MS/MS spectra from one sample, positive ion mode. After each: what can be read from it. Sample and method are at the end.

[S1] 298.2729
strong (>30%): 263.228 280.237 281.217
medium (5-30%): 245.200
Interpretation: Tentative composition C18H36NO2+. A better scan would help confirm this. Much of the strong signal is not assigned to this ion. tR 16.3 min.

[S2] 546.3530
strong (>30%): 184.073 [C5H15NO4P+] 485.203
medium (5-30%): 167.979 459.247
Interpretation: Ion C28H53NO7P+, likely [M+H]+ of C28H52NO7P; structure open. tR 16.5 min.

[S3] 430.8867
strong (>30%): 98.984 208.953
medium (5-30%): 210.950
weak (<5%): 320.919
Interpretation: Reads as inorganic or metal-containing ion. tR 16.8 min.

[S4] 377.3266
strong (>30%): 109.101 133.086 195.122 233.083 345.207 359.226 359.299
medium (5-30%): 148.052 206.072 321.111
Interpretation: Small ions: 133.086 C6H13O3+, 109.101 C8H13+. Possible markers: 133.086 (polyethylene glycol unit). tR 17.5 min.

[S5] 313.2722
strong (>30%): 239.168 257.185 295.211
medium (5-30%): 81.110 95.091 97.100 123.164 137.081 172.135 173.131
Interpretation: Ion formula C19H37O3+; adduct and structure open. A better scan would help confirm this. Much of the strong signal is not assigned to this ion. tR 17.8 min.

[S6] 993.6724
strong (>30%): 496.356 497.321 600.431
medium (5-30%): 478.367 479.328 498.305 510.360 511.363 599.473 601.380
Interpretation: Tentative composition C48H101N2O14P2+. What was isolated is the M+2 isotope of that ion. tR 17.9 min.

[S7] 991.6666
strong (>30%): 496.332 599.421 [C30H65O7P2+]
medium (5-30%): 478.340 510.356
Interpretation: Ion formula C48H101N2O14P2+; adduct and structure open. A better scan would help confirm this. tR 18.1 min.

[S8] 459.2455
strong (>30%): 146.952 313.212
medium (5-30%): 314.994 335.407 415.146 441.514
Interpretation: Tentatively the lipid LPA 18:1 (C21H41O7P, [M+Na]+). tR 18.3 min.

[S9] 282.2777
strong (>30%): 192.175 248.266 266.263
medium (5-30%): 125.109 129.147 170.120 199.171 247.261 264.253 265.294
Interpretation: Tentative composition C18H36NO+. tR 18.4 min.

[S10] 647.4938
strong (>30%): 220.130 [C11H19NNaO2+] 280.151 [C13H23NNaO4+] 647.494 [C36H68N2NaO6+ (precursor)]
medium (5-30%): 184.073 194.114 [C9H17NNaO2+] 206.114 [C10H17NNaO2+] 233.138 [C11H21O5+] 250.141 [C12H21NNaO3+] 318.239 [C18H33NNaO2+] 350.229 [C18H33NNaO4+]
Interpretation: Ion C36H68N2NaO6+, likely [M+Na]+ of C36H68N2O6; structure open. tR 18.5 min.

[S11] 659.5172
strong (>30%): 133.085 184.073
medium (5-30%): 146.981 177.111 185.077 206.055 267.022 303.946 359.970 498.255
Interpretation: Not annotated. tR 18.9 min.

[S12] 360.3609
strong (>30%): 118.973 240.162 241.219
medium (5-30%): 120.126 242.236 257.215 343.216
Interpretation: Ion formula C25H46N+; adduct and structure open. A better scan would help confirm this. tR 18.9 min.

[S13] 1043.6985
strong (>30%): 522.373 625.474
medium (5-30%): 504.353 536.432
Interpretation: Ion formula C52H105N2O14P2+; adduct and structure open. A better scan would help confirm this. Much of the strong signal is not assigned to this ion. tR 19.0 min.

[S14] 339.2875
strong (>30%): 93.070 [C7H9+] 95.085 [C7H11+] 97.101 [C7H13+] 107.085 [C8H11+] 109.101 [C8H13+] 121.101 [C9H13+] 135.116 [C10H15+] 149.132 [C11H17+] 170.153 339.288 [C21H39O3+ (precursor)]
Interpretation: Ion C21H39O3+, likely [M+H-H2O]+ of C21H40O4; structure open. tR 19.2 min.

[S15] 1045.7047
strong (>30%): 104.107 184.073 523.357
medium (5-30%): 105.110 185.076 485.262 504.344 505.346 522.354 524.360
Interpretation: Ion formula C52H105N2O14P2+; adduct and structure open. What was isolated is the M+2 isotope of that ion. tR 19.2 min.

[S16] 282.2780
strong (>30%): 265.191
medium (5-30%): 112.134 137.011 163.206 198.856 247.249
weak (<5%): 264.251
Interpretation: Tentative composition C18H36NO+. tR 19.7 min.

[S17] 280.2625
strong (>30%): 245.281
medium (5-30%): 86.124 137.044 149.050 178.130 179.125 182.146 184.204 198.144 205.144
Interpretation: Ion formula C18H34NO+; adduct and structure open. A better scan would help confirm this. Much of the strong signal is not assigned to this ion. tR 19.8 min.

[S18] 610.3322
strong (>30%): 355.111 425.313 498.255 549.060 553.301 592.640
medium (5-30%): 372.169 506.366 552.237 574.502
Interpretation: Reads as siloxane background ion. A better scan would help confirm this. tR 19.8 min.

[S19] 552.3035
strong (>30%): 491.275 [C25H43NNaO5P+•] 509.275
medium (5-30%): 534.296 [C27H46NNaO6P+]
Interpretation: Tentatively the lipid LPE 22:4 (C27H48NO7P, [M+Na]+). A better scan would help confirm this. tR 19.9 min.

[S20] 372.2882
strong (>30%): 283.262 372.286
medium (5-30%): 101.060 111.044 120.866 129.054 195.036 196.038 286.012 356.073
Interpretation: Ranked ion formulas (unconfirmed): C24H38NO2+ 0.71. If right, neutral C24H37NO2, [M+H]+. If C24H38NO2+: assigned ions: 283.262 C18H35O2+, 111.044 C6H7O2+, 101.060 C5H9O2+. tR 20.0 min.

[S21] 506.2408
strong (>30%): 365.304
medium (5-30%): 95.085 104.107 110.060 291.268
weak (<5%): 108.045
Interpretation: Small ions: 110.060 C6H8NO+, 104.107 C5H14NO+, 95.085 C7H11+. tR 20.2 min.

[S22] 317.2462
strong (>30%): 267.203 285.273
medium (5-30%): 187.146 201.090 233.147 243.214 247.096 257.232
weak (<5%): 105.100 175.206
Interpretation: Ion formula C21H33O2+; adduct and structure open. A better scan would help confirm this. Much of the strong signal is not assigned to this ion. tR 20.2 min.

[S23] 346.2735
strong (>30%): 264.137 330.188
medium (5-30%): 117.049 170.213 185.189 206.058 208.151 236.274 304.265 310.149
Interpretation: Tentative composition C22H36NO2+. A better scan would help confirm this. Much of the strong signal is not assigned to this ion. tR 20.3 min.

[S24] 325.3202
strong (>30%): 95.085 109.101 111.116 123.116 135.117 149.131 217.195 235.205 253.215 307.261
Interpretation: Small ions: 123.116 C9H15+, 111.116 C8H15+, 109.101 C8H13+, 95.085 C7H11+. tR 20.6 min.

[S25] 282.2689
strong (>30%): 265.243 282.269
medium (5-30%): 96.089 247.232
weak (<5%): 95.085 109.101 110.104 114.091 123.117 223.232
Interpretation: Losses from the precursor: NH3 to 265.243, H2O + NH3 to 247.232. tR 20.7 min.

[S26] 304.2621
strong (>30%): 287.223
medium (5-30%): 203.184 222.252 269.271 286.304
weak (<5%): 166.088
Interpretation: Tentative composition C20H34NO+. tR 20.7 min.

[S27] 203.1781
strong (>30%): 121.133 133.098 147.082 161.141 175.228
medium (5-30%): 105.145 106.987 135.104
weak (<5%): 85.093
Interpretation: Ion formula C15H23+; adduct and structure open. A better scan would help confirm this. Much of the strong signal is not assigned to this ion. tR 20.9 min.

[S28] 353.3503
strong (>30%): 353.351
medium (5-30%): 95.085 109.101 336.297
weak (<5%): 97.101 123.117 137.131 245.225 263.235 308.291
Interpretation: Small ions: 137.131 C10H17+, 123.117 C9H15+, 109.101 C8H13+, 97.101 C7H13+, 95.085 C7H11+. tR 21.2 min.

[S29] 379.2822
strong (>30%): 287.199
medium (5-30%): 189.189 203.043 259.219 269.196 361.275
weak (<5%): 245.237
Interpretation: Ion formula C23H39O4+; adduct and structure open. A better scan would help confirm this. Much of the strong signal is not assigned to this ion. tR 21.5 min.

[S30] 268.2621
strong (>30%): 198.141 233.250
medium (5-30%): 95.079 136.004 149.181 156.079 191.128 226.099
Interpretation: Ion formula C17H34NO+; adduct and structure open. A better scan would help confirm this. Much of the strong signal is not assigned to this ion. tR 21.8 min.

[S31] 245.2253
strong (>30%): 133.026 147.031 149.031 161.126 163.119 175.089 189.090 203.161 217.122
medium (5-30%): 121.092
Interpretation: Ion formula C18H29+; adduct and structure open. A better scan would help confirm this. Much of the strong signal is not assigned to this ion. tR 21.8 min.

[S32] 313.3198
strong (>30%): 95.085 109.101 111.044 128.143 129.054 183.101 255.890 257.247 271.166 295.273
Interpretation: Small ions: 128.143 C8H18N+, 111.044 C6H7O2+, 109.101 C8H13+, 95.085 C7H11+. tR 22.0 min.

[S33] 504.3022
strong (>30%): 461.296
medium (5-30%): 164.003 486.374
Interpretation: Ion formula C23H48NNaO7P+; adduct and structure open. A better scan would help confirm this. Much of the strong signal is not assigned to this ion. tR 22.8 min.

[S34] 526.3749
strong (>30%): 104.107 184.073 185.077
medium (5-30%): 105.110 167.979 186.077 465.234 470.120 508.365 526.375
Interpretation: Ion formula C26H55NO7P+; adduct and structure open. Likely class: Glycerophospholipids. What was isolated is the M+2 isotope of that ion. tR 22.8 min.

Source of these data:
Sample origin: Mus musculus
MS platform: LTQ Orbitrap Velos
Preparation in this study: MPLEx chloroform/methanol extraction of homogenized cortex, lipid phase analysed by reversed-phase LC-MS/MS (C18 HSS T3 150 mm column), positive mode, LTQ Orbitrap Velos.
Treatment: West Nile virus E218A mutant
Strain: C57BL/6J
Extract: MPLEx chloroform/methanol, lipid phase
Time: 2 days
Material: brain cortex
Method: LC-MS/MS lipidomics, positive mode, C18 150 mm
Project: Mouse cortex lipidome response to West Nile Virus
